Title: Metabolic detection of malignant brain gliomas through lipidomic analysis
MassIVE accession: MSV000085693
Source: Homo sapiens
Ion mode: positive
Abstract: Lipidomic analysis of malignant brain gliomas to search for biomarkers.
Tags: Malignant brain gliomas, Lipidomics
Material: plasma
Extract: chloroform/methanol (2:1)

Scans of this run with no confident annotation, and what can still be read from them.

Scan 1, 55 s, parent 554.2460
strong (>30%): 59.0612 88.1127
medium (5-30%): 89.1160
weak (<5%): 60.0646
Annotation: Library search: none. No formula scored well. By mass alone: 88.1127 C5H14N+, 59.0612 C2H7N2+.

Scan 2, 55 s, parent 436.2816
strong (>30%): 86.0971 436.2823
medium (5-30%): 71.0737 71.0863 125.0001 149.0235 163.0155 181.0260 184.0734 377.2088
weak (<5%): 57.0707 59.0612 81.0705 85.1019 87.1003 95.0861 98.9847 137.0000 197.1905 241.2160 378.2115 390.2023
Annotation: A weak lead: LPC 13:0, C21H44NO7P, [M+H-H2O]+. Another ion of the same compound would help confirm this.

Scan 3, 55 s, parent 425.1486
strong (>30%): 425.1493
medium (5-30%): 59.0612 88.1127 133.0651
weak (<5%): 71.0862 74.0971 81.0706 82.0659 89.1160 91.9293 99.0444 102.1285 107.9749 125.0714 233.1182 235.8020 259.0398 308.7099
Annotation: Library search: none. Ranked ion formulas (unconfirmed): C18H25N4O6S+, score 0.19. By mass alone: 88.1127 C5H14N+, 82.0659 C5H8N+, 74.0971 C4H12N+, 59.0612 C2H7N2+.

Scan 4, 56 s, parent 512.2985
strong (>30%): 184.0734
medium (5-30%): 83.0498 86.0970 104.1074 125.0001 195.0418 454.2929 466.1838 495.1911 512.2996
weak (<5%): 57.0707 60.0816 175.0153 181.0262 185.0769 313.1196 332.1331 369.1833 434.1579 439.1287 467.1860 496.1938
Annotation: Fragment formulas: 195.0418 C6H12O5P+, 184.0734 C5H15NO4P+, 125.0001 C2H6O4P+, 104.1074 C5H14NO+, 86.0970 C5H12N+, 83.0498 C5H7O+. A weak lead: LPC 15:1;O2 or its isomer PC O-15:1;O2, C23H46NO9P, [M+H]+.

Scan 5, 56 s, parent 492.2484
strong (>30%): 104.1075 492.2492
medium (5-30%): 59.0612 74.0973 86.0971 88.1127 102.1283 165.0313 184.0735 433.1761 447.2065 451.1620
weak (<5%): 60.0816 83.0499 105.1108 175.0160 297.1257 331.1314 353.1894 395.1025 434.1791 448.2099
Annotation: Main product ions: 433.1761 C18H35KO7P+, 104.1075 C5H14NO+, 102.1283 C6H16N+, 88.1127 C5H14N+, 86.0971 C5H12N+, 74.0973 C4H12N+. Likely the lipid LPC 13:0 (C21H44NO7P, [M+K]+).

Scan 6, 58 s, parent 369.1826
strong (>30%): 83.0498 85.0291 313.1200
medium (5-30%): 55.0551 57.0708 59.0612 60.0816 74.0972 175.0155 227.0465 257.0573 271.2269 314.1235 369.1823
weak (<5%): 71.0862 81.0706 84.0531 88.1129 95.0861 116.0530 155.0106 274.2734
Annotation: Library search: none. Ranked ion formulas (unconfirmed): C21H25N2O4+, score 0.12. Neutral losses: C4H8 to 313.1200. By mass alone: 85.0291 C4H5O2+, 83.0498 C5H7O+, 74.0972 C4H12N+, 60.0816 C3H10N+, 57.0708 C4H9+. Often a marker: 85.0291 (the acylcarnitine marker); isomers are possible.

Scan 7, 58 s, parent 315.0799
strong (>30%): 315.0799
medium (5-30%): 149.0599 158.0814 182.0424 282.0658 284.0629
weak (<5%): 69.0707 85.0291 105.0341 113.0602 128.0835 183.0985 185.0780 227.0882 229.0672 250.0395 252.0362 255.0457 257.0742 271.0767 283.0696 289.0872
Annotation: Ion formula C10H16N2NaO8+; adduct and structure open. Likely class: Carboxylic acids and derivatives. Another ion of the same compound would help confirm this.

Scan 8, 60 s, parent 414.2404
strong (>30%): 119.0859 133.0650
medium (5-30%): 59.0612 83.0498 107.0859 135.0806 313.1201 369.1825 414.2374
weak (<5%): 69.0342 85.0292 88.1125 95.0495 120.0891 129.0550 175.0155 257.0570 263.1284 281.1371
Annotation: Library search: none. No formula scored well. By mass alone: 119.0859 C9H11+, 107.0859 C8H11+, 83.0498 C5H7O+, 59.0612 C2H7N2+.

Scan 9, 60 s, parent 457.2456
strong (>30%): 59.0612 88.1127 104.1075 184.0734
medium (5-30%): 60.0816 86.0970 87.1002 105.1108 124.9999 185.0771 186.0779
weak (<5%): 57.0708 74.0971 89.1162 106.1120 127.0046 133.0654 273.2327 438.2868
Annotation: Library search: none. No formula scored well. By mass alone: 104.1075 C5H14NO+, 88.1127 C5H14N+, 86.0970 C5H12N+, 60.0816 C3H10N+, 59.0612 C2H7N2+. Often a marker: 104.1075 (choline); isomers are possible.

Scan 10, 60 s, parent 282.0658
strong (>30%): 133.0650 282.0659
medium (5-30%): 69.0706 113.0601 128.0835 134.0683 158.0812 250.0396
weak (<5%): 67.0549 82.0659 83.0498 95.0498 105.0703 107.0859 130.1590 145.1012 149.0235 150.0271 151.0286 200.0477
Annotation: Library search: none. No formula scored well. Neutral losses: CH4O to 250.0396. By mass alone: 69.0706 C5H9+.

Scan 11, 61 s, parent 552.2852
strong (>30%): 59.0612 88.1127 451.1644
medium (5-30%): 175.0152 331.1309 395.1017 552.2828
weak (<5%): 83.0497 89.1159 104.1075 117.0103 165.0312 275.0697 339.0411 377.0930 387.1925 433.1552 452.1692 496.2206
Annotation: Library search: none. No formula scored well. By mass alone: 88.1127 C5H14N+, 59.0612 C2H7N2+.

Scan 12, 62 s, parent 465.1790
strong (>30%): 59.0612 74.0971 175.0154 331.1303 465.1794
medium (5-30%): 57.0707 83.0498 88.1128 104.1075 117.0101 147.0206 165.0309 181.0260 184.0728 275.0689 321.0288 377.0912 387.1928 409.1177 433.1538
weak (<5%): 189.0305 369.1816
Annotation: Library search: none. No formula scored well. Neutral losses: CH4O to 433.1538, C4H8 to 409.1177. By mass alone: 104.1075 C5H14NO+, 83.0498 C5H7O+, 74.0971 C4H12N+, 59.0612 C2H7N2+, 57.0707 C4H9+.

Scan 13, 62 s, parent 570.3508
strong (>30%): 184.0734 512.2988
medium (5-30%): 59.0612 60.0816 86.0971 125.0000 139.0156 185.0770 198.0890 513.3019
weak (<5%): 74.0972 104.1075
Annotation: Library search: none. No formula scored well. By mass alone: 86.0971 C5H12N+, 60.0816 C3H10N+, 59.0612 C2H7N2+.

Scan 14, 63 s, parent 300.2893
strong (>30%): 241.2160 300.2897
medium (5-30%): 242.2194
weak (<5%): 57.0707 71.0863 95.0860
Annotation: C18H38NO2+; most likely C18H38NO2 as [M]+. No structure assigned.
Candidates for C18H38NO2 [M]+, with the chance of each: trimethyl(2-tridecanoyloxyethyl)azanium, CCCCCCCCCCCCC(=O)OCC[N+](C)(C)C (in silico) 0.20; other 0.80

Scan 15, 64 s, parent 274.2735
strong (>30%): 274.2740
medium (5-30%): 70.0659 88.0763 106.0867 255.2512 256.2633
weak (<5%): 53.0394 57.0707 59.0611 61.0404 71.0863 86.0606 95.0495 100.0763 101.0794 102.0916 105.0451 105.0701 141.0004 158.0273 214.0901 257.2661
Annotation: Fragments: 256.2633 C16H34NO+, 106.0867 C4H12NO2+, 88.0763 C4H10NO+, 70.0659 C4H8N+. Ion formula C16H36NO2+; adduct and structure open.

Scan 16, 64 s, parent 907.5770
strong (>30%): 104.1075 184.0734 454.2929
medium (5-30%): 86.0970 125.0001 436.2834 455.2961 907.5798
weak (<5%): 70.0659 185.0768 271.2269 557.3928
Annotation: Fragment formulas: 184.0734 C5H15NO4P+, 125.0001 C2H6O4P+, 104.1075 C5H14NO+, 86.0970 C5H12N+. Ion formula probably C42H89N2O14P2+. Likely class: Glycerophospholipids.

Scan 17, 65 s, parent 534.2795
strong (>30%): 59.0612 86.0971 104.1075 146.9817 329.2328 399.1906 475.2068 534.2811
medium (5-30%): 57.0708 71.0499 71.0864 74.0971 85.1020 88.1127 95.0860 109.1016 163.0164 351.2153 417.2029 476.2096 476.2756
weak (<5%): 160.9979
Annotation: Fragments: 475.2068 C20H37NaO9P+, 399.1906 C18H33NaO6P+, 146.9817 C2H5NaO4P+, 86.0971 C5H12N+. A weak lead: PC 15:0;O, C23H46NO9P, [M+Na]+.

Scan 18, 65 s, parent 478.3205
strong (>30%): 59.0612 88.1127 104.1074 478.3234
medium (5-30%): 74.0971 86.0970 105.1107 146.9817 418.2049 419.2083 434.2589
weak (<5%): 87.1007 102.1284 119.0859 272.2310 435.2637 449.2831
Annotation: Assigned ions: 88.1127 C5H14N+, 59.0612 C2H7N2+. C33H40N3+; most likely C33H39N3 as [M+H]+. No structure assigned. Likely class: Benzene and substituted derivatives.
Candidates, with the chance of each: CCN=C1C=CC(=C(c2ccc(N(CC)CC)cc2)c2ccc(N(CC)CC)cc2)c2ccccc21 as [M+H]+ 0.49; cascade blue, CCNc1cc(C(=C2C=CC(=[N+](CC)CC)C=C2)c2ccc(N(CC)CC)cc2)cc2ccccc12 as [M]+ 0.11; other 0.40

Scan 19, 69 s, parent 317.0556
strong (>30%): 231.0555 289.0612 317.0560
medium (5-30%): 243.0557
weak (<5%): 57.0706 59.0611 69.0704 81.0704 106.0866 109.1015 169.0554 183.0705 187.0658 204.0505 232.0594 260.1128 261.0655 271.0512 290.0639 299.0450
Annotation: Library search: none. Ranked ion formulas (unconfirmed): C10H13N4O6S+, score 0.41. Neutral losses: CO to 289.0612, C2H2O3 to 243.0557, C3H2O3 to 231.0555. By mass alone: 69.0704 C5H9+, 59.0611 C2H7N2+.

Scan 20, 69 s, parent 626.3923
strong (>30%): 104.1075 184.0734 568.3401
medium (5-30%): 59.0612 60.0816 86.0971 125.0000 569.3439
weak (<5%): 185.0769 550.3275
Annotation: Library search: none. No formula scored well. By mass alone: 104.1075 C5H14NO+, 86.0971 C5H12N+, 60.0816 C3H10N+, 59.0612 C2H7N2+. Often a marker: 104.1075 (choline); isomers are possible.

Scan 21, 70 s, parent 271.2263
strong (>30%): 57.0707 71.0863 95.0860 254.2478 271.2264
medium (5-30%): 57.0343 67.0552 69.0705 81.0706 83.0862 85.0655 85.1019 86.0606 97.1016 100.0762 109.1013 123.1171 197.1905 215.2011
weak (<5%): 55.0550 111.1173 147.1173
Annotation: Peaks explained: 95.0860 C7H11+, 85.1019 C6H13+, 71.0863 C5H11+, 57.0707 C4H9+. Ion formula C16H31O3+; adduct and structure open. Likely class: Glycerolipids.

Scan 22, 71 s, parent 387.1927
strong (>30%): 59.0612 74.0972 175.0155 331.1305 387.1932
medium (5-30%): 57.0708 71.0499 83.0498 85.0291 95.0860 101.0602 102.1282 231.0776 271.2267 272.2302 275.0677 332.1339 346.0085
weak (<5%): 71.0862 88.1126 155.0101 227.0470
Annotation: Fragment formulas: 331.1305 C17H19N2O5+, 83.0498 C5H7O+, 74.0972 C4H12N+, 59.0612 C2H7N2+. C21H27N2O5+; most likely C21H26N2O5 as [M+H]+. No structure assigned.
